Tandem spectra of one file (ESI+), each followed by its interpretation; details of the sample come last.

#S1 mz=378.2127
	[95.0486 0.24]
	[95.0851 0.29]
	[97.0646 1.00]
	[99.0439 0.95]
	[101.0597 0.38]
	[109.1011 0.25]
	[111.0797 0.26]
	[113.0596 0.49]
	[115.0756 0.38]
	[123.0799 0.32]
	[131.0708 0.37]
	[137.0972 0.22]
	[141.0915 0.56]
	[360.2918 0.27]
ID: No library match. Ranked ion formulas (unconfirmed): C17H32NO8+, score 0.66. Top candidate: [M+NH4]+ of C17H28O8. Assuming C17H32NO8+: main product ions: 141.0915 C8H13O2+, 131.0708 C6H11O3+, 123.0799 C8H11O+, 115.0756 C6H11O2+, 113.0596 C6H9O2+, 111.0797 C7H11O+, 109.1011 C8H13+, 101.0597 C5H9O2+, 99.0439 C5H7O2+, 97.0646 C6H9O+, 95.0851 C7H11+, 95.0486 C6H7O+. RT 6.6 min.

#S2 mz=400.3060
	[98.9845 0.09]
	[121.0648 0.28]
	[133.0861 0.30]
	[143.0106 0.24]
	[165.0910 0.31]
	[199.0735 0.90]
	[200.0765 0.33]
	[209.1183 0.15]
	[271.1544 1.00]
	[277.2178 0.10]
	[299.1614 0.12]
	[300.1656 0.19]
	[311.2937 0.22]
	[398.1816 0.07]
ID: [M+NH4]+ of C22H38O5, probably Triton X-45(n=4), CC(C)(C)CC(C)(C)c1ccc(OCCOCCOCCOCCO)cc1. Class: Benzene and substituted derivatives. RT 6.4 min.
Peaks:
121.0648: C8H9O+
165.0910: C10H13O2+
209.1183: C12H17O3+
271.1544: C14H23O5+ (piece *c1ccc(OCCOCCOCCOCCO)cc1)
311.2937: C20H39O2+
Chance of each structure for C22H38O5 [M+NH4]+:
0.70 Triton X-45(n=4), CC(C)(C)CC(C)(C)c1ccc(OCCOCCOCCOCCO)cc1
0.30 not listed

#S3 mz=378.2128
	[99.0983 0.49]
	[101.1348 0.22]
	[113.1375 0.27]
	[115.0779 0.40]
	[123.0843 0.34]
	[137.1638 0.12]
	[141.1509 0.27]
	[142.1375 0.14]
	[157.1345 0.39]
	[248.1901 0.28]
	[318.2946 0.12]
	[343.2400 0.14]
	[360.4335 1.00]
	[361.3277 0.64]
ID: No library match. No formula scored well. By mass alone: 157.1345 C8H17N2O+. RT 6.3 min.

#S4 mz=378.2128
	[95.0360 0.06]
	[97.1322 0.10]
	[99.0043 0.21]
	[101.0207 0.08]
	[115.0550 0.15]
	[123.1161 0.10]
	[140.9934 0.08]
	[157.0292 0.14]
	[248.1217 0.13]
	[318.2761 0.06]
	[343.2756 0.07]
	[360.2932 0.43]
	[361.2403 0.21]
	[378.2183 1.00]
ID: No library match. No formula scored well. By mass alone: 123.1161 C9H15+, 115.0550 C9H7+. RT 6.4 min.

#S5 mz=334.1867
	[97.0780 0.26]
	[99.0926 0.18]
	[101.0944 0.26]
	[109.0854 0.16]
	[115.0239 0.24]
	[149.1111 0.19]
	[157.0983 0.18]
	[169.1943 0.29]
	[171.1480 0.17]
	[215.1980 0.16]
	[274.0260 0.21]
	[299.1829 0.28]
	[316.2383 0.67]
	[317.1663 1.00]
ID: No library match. No formula scored well. By mass alone: 169.1943 C12H25+, 99.0926 C5H11N2+. RT 6.0 min.

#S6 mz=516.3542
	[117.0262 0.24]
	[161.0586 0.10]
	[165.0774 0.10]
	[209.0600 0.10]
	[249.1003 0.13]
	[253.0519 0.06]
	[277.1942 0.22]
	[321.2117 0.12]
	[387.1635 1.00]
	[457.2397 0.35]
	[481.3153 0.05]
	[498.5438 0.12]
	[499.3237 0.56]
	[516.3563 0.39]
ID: The ion is C27H50NO8+. This scan alone may not settle the call. RT 6.5 min.

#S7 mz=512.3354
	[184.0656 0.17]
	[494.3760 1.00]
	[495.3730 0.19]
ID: Tentative composition C24H51NO8P+. This scan alone may not settle the call. Some main peaks are unassigned, so the spectrum may be mixed. RT 6.7 min.

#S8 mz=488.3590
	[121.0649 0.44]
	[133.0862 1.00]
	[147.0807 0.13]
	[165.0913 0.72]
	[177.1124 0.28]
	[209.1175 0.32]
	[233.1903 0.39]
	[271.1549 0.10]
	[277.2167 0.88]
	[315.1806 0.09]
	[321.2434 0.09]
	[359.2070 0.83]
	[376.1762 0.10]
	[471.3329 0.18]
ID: [M+NH4]+ of C26H46O7, probably CC(C)(C)CC(C)(C)c1ccc(OCCOCCOCCOCCOCCOCCO)cc1. Class: Benzene and substituted derivatives. RT 6.2 min.
Peaks:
121.0649: C8H9O+
147.0807: C10H11O+
165.0913: C10H13O2+
209.1175: C12H17O3+
233.1903: C16H25O+ (piece *CCOc1ccc(C(C)(C)CC(C)(C)C)cc1)
271.1549: C14H23O5+
315.1806: C16H27O6+
359.2070: C18H31O7+ (piece *c1ccc(OCCOCCOCCOCCOCCOCCO)cc1)
471.3329: C26H47O7+
Chance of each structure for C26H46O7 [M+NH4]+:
0.73 CC(C)(C)CC(C)(C)c1ccc(OCCOCCOCCOCCOCCOCCO)cc1
0.27 not listed

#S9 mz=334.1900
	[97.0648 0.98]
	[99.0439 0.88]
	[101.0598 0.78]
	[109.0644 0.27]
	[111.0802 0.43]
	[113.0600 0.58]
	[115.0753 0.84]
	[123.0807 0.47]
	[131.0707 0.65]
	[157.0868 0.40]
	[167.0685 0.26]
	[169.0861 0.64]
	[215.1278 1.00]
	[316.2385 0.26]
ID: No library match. No formula scored well. By mass alone: 157.0868 C8H13O3+, 131.0707 C6H11O3+, 123.0807 C8H11O+, 113.0600 C6H9O2+, 101.0598 C5H9O2+, 97.0648 C6H9O+. RT 6.5 min.

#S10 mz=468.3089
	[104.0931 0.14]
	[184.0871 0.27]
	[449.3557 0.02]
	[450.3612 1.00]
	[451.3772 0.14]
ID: The ion is C22H47NO7P+. This scan alone may not settle the call. Some main peaks are unassigned, so the spectrum may be mixed. RT 6.4 min.

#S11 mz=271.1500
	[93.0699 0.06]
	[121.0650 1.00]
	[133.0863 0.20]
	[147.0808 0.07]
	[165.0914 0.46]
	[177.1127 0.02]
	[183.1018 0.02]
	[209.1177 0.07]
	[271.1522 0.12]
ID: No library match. No formula scored well. By mass alone: 133.0863 C6H13O3+, 93.0699 C7H9+. RT 6.3 min.

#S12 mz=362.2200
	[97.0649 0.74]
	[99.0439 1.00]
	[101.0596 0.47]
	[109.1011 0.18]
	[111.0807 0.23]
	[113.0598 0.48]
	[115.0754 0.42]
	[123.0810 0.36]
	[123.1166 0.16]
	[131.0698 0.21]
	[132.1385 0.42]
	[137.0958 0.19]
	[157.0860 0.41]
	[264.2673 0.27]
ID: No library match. No formula scored well. By mass alone: 157.0860 C8H13O3+, 132.1385 C7H18NO+, 123.1166 C9H15+, 123.0810 C8H11O+, 115.0754 C6H11O2+, 113.0598 C6H9O2+, 111.0807 C7H11O+, 109.1011 C8H13+, 97.0649 C6H9O+. RT 6.7 min.

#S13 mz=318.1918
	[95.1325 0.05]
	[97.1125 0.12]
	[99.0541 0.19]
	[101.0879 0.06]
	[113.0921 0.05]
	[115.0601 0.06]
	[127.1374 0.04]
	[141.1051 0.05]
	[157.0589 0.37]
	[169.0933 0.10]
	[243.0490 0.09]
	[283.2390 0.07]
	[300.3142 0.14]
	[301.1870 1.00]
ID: The ion is C15H28NO6+. This scan alone may not settle the call. RT 6.4 min.

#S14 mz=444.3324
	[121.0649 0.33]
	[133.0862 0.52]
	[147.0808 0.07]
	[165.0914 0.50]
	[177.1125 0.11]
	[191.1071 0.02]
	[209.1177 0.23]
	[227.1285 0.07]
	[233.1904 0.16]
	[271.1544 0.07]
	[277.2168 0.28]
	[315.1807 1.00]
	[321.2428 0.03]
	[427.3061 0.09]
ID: [M+NH4]+ of C24H42O6, probably CC(C)(C)CC(C)(C)c1ccc(OCCOCCOCCOCCOCCO)cc1. Class: Benzene and substituted derivatives. RT 6.3 min.
Peaks:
121.0649: C8H9O+
147.0808: C10H11O+
165.0914: C10H13O2+
209.1177: C12H17O3+
227.1285: C12H19O4+
233.1904: C16H25O+ (piece *CCOc1ccc(C(C)(C)CC(C)(C)C)cc1)
271.1544: C14H23O5+
315.1807: C16H27O6+ (piece *c1ccc(OCCOCCOCCOCCOCCO)cc1)
427.3061: C24H43O6+
Chance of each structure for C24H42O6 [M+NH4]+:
0.71 CC(C)(C)CC(C)(C)c1ccc(OCCOCCOCCOCCOCCO)cc1
0.04 CCCCCC(C)(C)c1ccc(OCCOCCOCCOCCOCCO)cc1
0.25 not listed

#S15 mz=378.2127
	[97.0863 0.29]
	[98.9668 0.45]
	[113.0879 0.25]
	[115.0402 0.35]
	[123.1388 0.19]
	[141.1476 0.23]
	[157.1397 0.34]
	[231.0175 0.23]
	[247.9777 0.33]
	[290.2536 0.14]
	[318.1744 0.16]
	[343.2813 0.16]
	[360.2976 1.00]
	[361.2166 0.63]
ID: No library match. No formula scored well. RT 6.6 min.

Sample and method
Organism or sample type: Homo sapiens
Mass spectrometer: LTQ Velos ETD
Preparation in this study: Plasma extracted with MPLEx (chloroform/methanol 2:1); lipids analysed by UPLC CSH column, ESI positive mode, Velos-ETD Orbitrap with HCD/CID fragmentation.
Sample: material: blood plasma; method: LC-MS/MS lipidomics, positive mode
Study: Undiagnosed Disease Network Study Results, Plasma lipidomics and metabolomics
